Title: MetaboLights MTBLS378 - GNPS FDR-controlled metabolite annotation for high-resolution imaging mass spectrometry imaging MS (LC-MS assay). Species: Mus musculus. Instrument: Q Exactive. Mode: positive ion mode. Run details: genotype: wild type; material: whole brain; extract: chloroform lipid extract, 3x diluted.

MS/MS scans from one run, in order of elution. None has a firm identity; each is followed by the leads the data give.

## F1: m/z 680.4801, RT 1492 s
mass = 663.4551 | ab = 100 | assignment = C42H64O4P+
Which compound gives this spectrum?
Tentatively Tris(2,4-di-tert-butylphenyl)phosphate, CC(C)(C)c1ccc(OP(=O)(Oc2ccc(C(C)(C)C)cc2C(C)(C)C)Oc2ccc(C(C)(C)C)cc2C(C)(C)C)c(C(C)(C)C)c1 (C42H63O4P, [M+NH4]+). This scan alone may not settle the call.
Chance of each structure for C42H63O4P [M+NH4]+: Tris(2,4-di-tert-butylphenyl)phosphate, CC(C)(C)c1ccc(OP(=O)(Oc2ccc(C(C)(C)C)cc2C(C)(C)C)Oc2ccc(C(C)(C)C)cc2C(C)(C)C)c(C(C)(C)C)c1 (69%) | something else (31%)

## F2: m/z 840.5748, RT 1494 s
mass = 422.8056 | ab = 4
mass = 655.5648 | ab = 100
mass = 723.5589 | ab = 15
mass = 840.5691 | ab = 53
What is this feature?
Best ion formula, uncertain: C46H83NO10P+. Class: Glycerophospholipids.

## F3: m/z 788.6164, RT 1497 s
mass = 184.0733 | ab = 16 | assignment = C5H15NO4P+
mass = 603.5350 | ab = 20 | assignment = C39H71O4+
mass = 723.4194 | ab = 1
mass = 723.5359 | ab = 1
mass = 788.6190 | ab = 100 | assignment = precursor
What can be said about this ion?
C44H87NO8P+; most likely C44H86NO8P as [M+H]+. No structure assigned. Class: Glycerophospholipids.

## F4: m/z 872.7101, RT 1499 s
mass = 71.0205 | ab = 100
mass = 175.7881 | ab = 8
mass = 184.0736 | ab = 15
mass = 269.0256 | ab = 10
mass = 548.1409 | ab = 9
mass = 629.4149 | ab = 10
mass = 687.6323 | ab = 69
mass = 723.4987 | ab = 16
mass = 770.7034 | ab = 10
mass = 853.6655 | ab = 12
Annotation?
Best ion formula, uncertain: C50H99NO8P+. This scan alone may not settle the call.

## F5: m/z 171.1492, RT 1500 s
mass = 59.0613 | ab = 8 | assignment = C2H7N2+
mass = 69.0708 | ab = 9 | assignment = C5H9+
mass = 70.0660 | ab = 9 | assignment = C4H8N+
mass = 72.0453 | ab = 10 | assignment = C3H6NO+
mass = 89.0717 | ab = 20 | assignment = C3H9N2O+
mass = 89.8948 | ab = 5
mass = 100.1126 | ab = 8 | assignment = C6H14N+
mass = 102.0919 | ab = 10 | assignment = C5H12NO+
mass = 111.0802 | ab = 7 | assignment = C7H11O+
mass = 111.0923 | ab = 10 | assignment = C6H11N2+
mass = 113.1079 | ab = 58 | assignment = C6H13N2+
mass = 125.0968 | ab = 8 | assignment = C8H13O+
mass = 128.1079 | ab = 9 | assignment = C7H14NO+
mass = 153.0914 | ab = 11
mass = 154.1342 | ab = 25
mass = 171.1498 | ab = 100 | assignment = precursor
What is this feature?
C9H19N2O+; most likely C9H18N2O as [M+H]+. No structure assigned.

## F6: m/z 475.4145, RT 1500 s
mass = 55.0634 | ab = 5
mass = 107.0499 | ab = 30 | assignment = C7H7O+
mass = 135.9525 | ab = 5
mass = 149.0600 | ab = 100 | assignment = C9H9O2+
mass = 167.0706 | ab = 55 | assignment = C9H11O3+
mass = 274.9582 | ab = 6
mass = 306.8507 | ab = 6
mass = 419.3499 | ab = 99 | assignment = C27H47O3+
Identity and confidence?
Tentatively octadecyl 3-(3-tert-butyl-4-hydroxyphenyl)propanoate, CCCCCCCCCCCCCCCCCCOC(=O)CCc1ccc(O)c(C(C)(C)C)c1 or a related isomer (C31H54O3, [M+H]+). Class: Fatty Acyls.
Chance of each structure for C31H54O3 [M+H]+: octadecyl 3-(3-tert-butyl-4-hydroxyphenyl)propanoate, CCCCCCCCCCCCCCCCCCOC(=O)CCc1ccc(O)c(C(C)(C)C)c1 (35%) | tetradecyl 3-(3,5-ditert-butyl-4-hydroxyphenyl)propanoate, CCCCCCCCCCCCCCOC(=O)CCc1cc(C(C)(C)C)c(O)c(C(C)(C)C)c1 (6%) | octadecan-2-yl 3-(3-tert-butyl-4-hydroxyphenyl)propanoate, CCCCCCCCCCCCCCCCC(C)OC(=O)CCc1ccc(O)c(C(C)(C)C)c1 (4%) | octadecyl 3-(2-tert-butyl-4-hydroxyphenyl)propanoate, CCCCCCCCCCCCCCCCCCOC(=O)CCc1ccc(O)cc1C(C)(C)C (4%) | something else (51%)

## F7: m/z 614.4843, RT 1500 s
mass = 74.8834 | ab = 3
mass = 313.2760 | ab = 5 | assignment = C19H37O3+
mass = 341.3072 | ab = 4
mass = 415.2531 | ab = 18 | assignment = C18H39O10+
mass = 464.2374 | ab = 5
mass = 507.7370 | ab = 4
mass = 579.5364 | ab = 5
mass = 597.4531 | ab = 5 | assignment = C31H65O10+
mass = 614.4832 | ab = 100 | assignment = precursor
Annotation?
Best ion formula, uncertain: C31H68NO10+. This scan alone may not settle the call.
Chance of each structure for C31H64O10 [M+NH4]+: CCCCCCCCCCCCCOCCOCCOCCOCCOCCOCCOCCOCCOCCO (17%) | something else (83%)

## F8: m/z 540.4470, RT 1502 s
mass = 72.9868 | ab = 8
mass = 72.9902 | ab = 3
mass = 90.0422 | ab = 4
mass = 327.2001 | ab = 27 | assignment = C14H31O8+
mass = 376.9409 | ab = 4
mass = 383.7164 | ab = 4
mass = 424.0031 | ab = 3
mass = 523.4174 | ab = 4 | assignment = C28H59O8+
mass = 540.4486 | ab = 100 | assignment = precursor
Which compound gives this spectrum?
Tentatively CCCCCCCCCCCCCCOCCOCCOCCOCCOCCOCCOCCO or a related isomer (C28H58O8, [M+NH4]+). Class: Organooxygen compounds. This scan alone may not settle the call.
Chance of each structure for C28H58O8 [M+NH4]+: CCCCCCCCCCCCCCOCCOCCOCCOCCOCCOCCOCCO (56%) | something else (44%)

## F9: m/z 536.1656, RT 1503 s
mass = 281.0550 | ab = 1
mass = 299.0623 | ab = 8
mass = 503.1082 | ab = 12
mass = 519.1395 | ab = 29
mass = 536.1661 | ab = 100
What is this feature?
Reads as siloxane background ion. This scan alone may not settle the call.

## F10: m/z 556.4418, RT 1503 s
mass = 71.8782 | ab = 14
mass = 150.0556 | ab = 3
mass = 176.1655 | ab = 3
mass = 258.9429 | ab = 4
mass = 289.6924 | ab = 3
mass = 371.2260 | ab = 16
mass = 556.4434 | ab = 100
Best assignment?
Tentatively Octaethylene glycol monododecyl ether, CCCCCCCCCCCCOCCOCCOCCOCCOCCOCCOCCOCCO or a related isomer (C28H58O9, [M+NH4]+).

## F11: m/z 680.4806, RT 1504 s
mass = 663.4545 | ab = 100 | assignment = C42H64O4P+
What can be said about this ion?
Tentatively Tris(2,4-di-tert-butylphenyl)phosphate, CC(C)(C)c1ccc(OP(=O)(Oc2ccc(C(C)(C)C)cc2C(C)(C)C)Oc2ccc(C(C)(C)C)cc2C(C)(C)C)c(C(C)(C)C)c1 (C42H63O4P, [M+NH4]+). This scan alone may not settle the call.
Chance of each structure for C42H63O4P [M+NH4]+: Tris(2,4-di-tert-butylphenyl)phosphate, CC(C)(C)c1ccc(OP(=O)(Oc2ccc(C(C)(C)C)cc2C(C)(C)C)Oc2ccc(C(C)(C)C)cc2C(C)(C)C)c(C(C)(C)C)c1 (69%) | something else (31%)

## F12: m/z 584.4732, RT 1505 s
mass = 164.9013 | ab = 4
mass = 371.2297 | ab = 15 | assignment = C16H35O9+
mass = 555.2196 | ab = 5
mass = 584.4764 | ab = 100 | assignment = precursor
Identity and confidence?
C30H66NO9+; most likely C30H62O9 as [M+NH4]+. No structure assigned. This scan alone may not settle the call.
Chance of each structure for C30H62O9 [M+NH4]+: CCCCCCCCCCCCCCOCCOCCOCCOCCOCCOCCOCCOCCO (32%) | something else (68%)

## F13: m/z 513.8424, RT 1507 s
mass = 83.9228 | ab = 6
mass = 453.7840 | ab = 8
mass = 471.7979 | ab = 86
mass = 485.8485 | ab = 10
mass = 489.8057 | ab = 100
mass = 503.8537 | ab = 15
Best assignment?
Reads as inorganic or metal-containing ion.

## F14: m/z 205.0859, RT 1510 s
mass = 57.0707 | ab = 10 | assignment = C4H9+
mass = 87.0447 | ab = 100 | assignment = C4H7O2+
mass = 113.9050 | ab = 4
mass = 120.1197 | ab = 5
mass = 149.0237 | ab = 50 | assignment = C8H5O3+
mass = 151.0510 | ab = 4
mass = 187.9540 | ab = 5
mass = 195.8995 | ab = 5
mass = 196.0483 | ab = 5
What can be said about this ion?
[M+H-H2O]+ of C12H14O4, probably Monobutyl phthalate, CCCCOC(=O)c1ccccc1C(=O)O.
Chance of each structure for C12H14O4 [M+H-H2O]+: Monobutyl phthalate, CCCCOC(=O)c1ccccc1C(=O)O (79%) | something else (21%)

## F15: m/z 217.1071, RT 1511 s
mass = 72.0026 | ab = 9
mass = 89.0604 | ab = 9 | assignment = C4H9O2+
mass = 111.0445 | ab = 24 | assignment = C6H7O2+
mass = 129.0552 | ab = 11 | assignment = C6H9O3+
mass = 155.0703 | ab = 33 | assignment = C8H11O3+
mass = 173.0811 | ab = 71 | assignment = C8H13O4+
mass = 199.0962 | ab = 12 | assignment = C10H15O4+
mass = 217.1073 | ab = 100 | assignment = precursor
Best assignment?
Tentatively Lactone G (AA-DEG), O=C1CCCCC(=O)OCCOCCO1 (C10H16O5, [M+H]+). This scan alone may not settle the call.
Chance of each structure for C10H16O5 [M+H]+: Lactone G (AA-DEG), O=C1CCCCC(=O)OCCOCCO1 (57%) | something else (43%)

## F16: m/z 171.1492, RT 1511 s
mass = 57.9520 | ab = 5
mass = 58.0661 | ab = 5 | assignment = C3H8N+
mass = 59.0613 | ab = 4 | assignment = C2H7N2+
mass = 69.0707 | ab = 9 | assignment = C5H9+
mass = 70.0657 | ab = 6 | assignment = C4H8N+
mass = 72.0452 | ab = 22 | assignment = C3H6NO+
mass = 84.0814 | ab = 5 | assignment = C5H10N+
mass = 89.0717 | ab = 33 | assignment = C3H9N2O+
mass = 93.0707 | ab = 7 | assignment = C7H9+
mass = 97.0657 | ab = 9 | assignment = C6H9O+
mass = 100.1129 | ab = 5 | assignment = C6H14N+
mass = 102.0921 | ab = 9 | assignment = C5H12NO+
mass = 107.0863 | ab = 8 | assignment = C8H11+
mass = 111.0811 | ab = 7 | assignment = C7H11O+
mass = 111.0915 | ab = 5 | assignment = C6H11N2+
mass = 113.1081 | ab = 27 | assignment = C6H13N2+
mass = 125.0968 | ab = 8 | assignment = C8H13O+
mass = 128.1073 | ab = 12 | assignment = C7H14NO+
mass = 135.0817 | ab = 6
mass = 153.0907 | ab = 8
mass = 154.1340 | ab = 10
mass = 171.1502 | ab = 100 | assignment = precursor
Which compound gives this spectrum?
C9H19N2O+; most likely C9H18N2O as [M+H]+. No structure assigned.

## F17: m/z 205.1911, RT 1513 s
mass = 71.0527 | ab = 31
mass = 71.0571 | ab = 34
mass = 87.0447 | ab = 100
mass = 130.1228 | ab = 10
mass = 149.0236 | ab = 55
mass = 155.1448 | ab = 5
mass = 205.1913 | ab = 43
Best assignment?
No annotation.

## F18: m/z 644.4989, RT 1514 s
mass = 67.9675 | ab = 5
mass = 70.9750 | ab = 11
mass = 70.9783 | ab = 83
mass = 95.8895 | ab = 5
mass = 509.0598 | ab = 7
mass = 546.5259 | ab = 25 | assignment = C36H68NO2+
mass = 581.8113 | ab = 6
mass = 626.4909 | ab = 92 | assignment = C36H69NO5P+
mass = 644.4978 | ab = 100 | assignment = precursor
What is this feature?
Likely the lipid CerP 36:2;O2 (C36H70NO6P, [M+H]+). This scan alone may not settle the call.

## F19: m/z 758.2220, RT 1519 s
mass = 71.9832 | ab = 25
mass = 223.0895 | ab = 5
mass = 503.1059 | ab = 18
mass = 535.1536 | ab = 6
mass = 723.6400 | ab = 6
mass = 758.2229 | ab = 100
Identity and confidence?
Reads as siloxane background ion. This scan alone may not settle the call.
